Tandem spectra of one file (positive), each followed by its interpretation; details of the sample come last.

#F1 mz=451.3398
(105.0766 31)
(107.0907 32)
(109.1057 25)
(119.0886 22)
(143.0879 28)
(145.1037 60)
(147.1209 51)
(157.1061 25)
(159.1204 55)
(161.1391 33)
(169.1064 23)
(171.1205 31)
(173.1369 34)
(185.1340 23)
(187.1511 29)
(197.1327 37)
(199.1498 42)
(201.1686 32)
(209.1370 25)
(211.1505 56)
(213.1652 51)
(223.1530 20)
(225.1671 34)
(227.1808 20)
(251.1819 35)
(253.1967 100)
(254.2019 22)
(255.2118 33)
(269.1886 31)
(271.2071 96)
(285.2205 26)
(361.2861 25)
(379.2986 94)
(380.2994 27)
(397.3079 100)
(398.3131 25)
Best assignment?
Neutral losses: 3 H2O to 397.3079. Ion formula C27H47O5+; adduct and structure open. Some main peaks are unassigned, so the spectrum may be mixed. RT = 296 s

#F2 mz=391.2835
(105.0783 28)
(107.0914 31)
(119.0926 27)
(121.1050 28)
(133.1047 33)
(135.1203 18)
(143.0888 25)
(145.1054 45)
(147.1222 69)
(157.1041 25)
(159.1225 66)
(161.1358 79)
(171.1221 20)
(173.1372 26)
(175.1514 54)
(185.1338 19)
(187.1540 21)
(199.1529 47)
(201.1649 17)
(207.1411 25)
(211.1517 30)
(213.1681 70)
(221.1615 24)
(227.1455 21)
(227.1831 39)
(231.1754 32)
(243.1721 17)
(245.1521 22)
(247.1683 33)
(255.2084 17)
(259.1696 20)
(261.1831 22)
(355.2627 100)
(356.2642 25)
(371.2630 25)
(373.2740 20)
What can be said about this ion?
Neutral losses: H2O to 373.2740, 2 H2O to 355.2627. Ion formula C24H39O4+; adduct and structure open. Some main peaks are unassigned, so the spectrum may be mixed. RT = 299 s

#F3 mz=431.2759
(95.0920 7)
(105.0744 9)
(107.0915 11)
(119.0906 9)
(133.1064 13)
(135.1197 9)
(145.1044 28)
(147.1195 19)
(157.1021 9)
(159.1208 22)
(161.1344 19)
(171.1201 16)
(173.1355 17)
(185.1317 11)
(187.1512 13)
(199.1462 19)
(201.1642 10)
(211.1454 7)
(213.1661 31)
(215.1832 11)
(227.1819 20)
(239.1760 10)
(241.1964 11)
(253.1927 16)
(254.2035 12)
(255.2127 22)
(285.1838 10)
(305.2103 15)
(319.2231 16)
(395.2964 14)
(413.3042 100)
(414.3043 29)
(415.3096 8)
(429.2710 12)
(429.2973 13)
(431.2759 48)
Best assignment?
Ion formula C24H40NaO5+; adduct and structure open. This scan alone may not settle the call. Some main peaks are unassigned, so the spectrum may be mixed. RT = 299 s

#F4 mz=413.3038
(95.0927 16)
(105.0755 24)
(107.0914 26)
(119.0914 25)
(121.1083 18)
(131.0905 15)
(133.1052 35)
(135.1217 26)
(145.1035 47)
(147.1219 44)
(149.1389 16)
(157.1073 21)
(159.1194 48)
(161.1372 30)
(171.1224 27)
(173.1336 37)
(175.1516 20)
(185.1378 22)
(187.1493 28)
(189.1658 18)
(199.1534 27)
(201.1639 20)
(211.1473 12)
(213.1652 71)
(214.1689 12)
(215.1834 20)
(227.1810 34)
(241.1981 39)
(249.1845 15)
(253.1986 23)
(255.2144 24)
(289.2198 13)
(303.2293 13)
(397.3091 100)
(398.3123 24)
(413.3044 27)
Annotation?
Best ion formula, uncertain: C27H41O3+. Some main peaks are unassigned, so the spectrum may be mixed. RT = 303 s

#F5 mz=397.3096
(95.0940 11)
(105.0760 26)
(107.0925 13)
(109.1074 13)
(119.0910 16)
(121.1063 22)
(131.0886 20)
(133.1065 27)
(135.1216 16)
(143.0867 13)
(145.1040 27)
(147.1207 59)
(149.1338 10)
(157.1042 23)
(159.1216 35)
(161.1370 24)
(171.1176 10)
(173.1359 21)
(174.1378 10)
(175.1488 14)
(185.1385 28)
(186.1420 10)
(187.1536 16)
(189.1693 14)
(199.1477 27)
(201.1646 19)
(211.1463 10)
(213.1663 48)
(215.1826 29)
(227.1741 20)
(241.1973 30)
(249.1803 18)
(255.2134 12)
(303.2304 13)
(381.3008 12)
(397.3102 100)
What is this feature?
Ion formula C27H41O2+; adduct and structure open. This scan alone may not settle the call. Some main peaks are unassigned, so the spectrum may be mixed. RT = 304 s

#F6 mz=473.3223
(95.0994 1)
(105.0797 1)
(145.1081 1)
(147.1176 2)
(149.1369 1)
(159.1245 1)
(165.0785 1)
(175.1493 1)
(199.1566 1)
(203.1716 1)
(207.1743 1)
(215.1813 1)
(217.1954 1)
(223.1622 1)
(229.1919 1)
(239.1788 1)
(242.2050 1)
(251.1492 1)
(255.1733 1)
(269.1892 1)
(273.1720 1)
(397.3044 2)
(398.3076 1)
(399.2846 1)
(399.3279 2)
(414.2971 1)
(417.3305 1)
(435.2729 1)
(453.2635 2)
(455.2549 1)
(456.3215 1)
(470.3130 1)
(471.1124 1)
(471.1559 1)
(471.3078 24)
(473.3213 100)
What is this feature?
C27H46NaO5+; most likely C27H46O5 as [M+Na]+. No structure assigned. RT = 304 s

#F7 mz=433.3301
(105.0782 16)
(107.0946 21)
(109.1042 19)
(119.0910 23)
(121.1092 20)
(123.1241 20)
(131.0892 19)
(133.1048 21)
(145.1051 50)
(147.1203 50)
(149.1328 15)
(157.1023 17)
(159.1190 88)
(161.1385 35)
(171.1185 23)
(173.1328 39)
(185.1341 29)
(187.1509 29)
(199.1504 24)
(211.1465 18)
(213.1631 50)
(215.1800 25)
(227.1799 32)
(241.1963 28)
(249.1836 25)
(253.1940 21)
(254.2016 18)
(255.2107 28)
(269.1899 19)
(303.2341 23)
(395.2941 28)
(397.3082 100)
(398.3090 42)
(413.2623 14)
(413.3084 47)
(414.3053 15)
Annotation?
Neutral losses: 2 H2O to 397.3082. Ion formula C27H45O4+; adduct and structure open. Some main peaks are unassigned, so the spectrum may be mixed. RT = 306 s

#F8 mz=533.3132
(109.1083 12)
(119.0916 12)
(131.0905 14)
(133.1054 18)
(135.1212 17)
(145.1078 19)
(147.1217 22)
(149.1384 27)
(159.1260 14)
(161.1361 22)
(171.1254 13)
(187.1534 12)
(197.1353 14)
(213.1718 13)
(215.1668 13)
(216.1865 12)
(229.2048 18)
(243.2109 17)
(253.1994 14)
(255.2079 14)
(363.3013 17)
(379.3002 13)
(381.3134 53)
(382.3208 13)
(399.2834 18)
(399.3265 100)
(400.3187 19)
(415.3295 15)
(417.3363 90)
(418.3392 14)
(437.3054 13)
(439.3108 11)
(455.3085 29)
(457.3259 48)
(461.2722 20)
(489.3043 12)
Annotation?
Ion formula C27H49O8S+; adduct and structure open. RT = 307 s

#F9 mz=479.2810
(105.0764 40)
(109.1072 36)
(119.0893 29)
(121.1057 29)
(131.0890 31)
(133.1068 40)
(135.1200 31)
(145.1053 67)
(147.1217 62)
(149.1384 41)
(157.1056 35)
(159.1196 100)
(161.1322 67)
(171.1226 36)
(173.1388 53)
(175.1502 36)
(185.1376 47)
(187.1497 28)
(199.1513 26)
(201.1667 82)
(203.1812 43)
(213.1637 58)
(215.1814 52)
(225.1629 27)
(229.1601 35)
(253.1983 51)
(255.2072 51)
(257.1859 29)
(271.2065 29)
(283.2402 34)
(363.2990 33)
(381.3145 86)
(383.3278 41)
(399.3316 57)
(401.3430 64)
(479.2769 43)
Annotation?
Best ion formula, uncertain: C27H43O5S+. Estimated probability 0.53. RT = 308 s

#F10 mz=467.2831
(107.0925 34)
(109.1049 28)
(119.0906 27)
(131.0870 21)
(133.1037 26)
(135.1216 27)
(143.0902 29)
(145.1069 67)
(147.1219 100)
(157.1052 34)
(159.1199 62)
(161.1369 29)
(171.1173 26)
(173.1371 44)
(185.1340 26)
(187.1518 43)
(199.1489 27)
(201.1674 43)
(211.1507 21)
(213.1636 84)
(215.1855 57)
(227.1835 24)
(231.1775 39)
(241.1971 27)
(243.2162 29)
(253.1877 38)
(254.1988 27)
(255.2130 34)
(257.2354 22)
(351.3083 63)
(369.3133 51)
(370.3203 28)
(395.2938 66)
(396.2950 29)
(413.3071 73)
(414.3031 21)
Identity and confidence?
Ion formula C26H43O5S+; adduct and structure open. This scan alone may not settle the call. Estimated probability 0.95. RT = 308 s

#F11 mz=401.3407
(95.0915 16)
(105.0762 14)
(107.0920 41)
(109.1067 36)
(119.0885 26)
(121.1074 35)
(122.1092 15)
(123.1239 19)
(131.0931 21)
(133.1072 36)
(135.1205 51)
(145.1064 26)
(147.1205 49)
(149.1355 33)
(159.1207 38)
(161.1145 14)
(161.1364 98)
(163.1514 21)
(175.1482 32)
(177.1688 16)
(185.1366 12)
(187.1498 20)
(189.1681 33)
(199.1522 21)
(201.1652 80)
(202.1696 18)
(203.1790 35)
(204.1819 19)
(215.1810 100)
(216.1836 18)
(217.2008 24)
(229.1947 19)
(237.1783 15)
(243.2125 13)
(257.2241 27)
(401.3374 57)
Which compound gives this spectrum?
Best ion formula, uncertain: C27H45O2+. Some main peaks are unassigned, so the spectrum may be mixed. RT = 312 s

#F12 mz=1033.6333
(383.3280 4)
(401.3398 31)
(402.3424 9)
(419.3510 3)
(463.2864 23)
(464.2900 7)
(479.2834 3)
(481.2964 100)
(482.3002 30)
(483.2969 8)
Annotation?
Best ion formula, uncertain: C54H97O14S2+. Class: Steroids and steroid derivatives. Estimated probability 0.83. RT = 313 s

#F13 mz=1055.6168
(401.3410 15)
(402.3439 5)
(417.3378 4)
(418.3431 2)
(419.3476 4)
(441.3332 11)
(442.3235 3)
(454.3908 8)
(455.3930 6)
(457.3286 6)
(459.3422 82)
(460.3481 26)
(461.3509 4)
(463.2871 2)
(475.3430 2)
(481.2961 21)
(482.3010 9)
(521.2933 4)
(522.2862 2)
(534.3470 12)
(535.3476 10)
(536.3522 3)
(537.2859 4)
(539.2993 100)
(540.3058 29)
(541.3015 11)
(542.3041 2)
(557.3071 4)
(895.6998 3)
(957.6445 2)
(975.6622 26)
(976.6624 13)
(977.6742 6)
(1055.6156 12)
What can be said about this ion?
Best ion formula, uncertain: C54H96NaO14S2+. RT = 318 s

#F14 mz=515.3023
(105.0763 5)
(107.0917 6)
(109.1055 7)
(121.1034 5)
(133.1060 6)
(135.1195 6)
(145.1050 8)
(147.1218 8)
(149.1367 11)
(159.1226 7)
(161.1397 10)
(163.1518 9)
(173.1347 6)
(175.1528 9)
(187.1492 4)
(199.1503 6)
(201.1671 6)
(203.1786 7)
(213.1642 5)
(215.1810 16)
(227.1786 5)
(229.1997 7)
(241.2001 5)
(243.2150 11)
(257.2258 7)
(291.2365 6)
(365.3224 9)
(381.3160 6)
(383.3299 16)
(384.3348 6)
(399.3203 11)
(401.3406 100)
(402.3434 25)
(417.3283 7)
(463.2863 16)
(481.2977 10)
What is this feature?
Best ion formula, uncertain: C27H47O7S+. Another ion of the same compound would help confirm this. Some main peaks are unassigned, so the spectrum may be mixed. RT = 325 s

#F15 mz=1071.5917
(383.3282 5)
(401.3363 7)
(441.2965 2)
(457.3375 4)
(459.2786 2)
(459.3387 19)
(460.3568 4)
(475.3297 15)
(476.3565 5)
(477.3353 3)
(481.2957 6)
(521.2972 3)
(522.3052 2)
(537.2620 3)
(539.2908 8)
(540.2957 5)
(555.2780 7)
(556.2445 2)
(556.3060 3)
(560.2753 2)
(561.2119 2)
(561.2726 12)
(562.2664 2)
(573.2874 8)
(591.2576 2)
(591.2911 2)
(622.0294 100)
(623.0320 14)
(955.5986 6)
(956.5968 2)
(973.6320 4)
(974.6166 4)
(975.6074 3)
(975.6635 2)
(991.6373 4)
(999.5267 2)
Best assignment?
Best ion formula, uncertain: C54H96KO14S2+. Another ion of the same compound would help confirm this. Some main peaks are unassigned, so the spectrum may be mixed. RT = 325 s

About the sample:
Source given for the study: animalia
MS platform: maXis
Preparation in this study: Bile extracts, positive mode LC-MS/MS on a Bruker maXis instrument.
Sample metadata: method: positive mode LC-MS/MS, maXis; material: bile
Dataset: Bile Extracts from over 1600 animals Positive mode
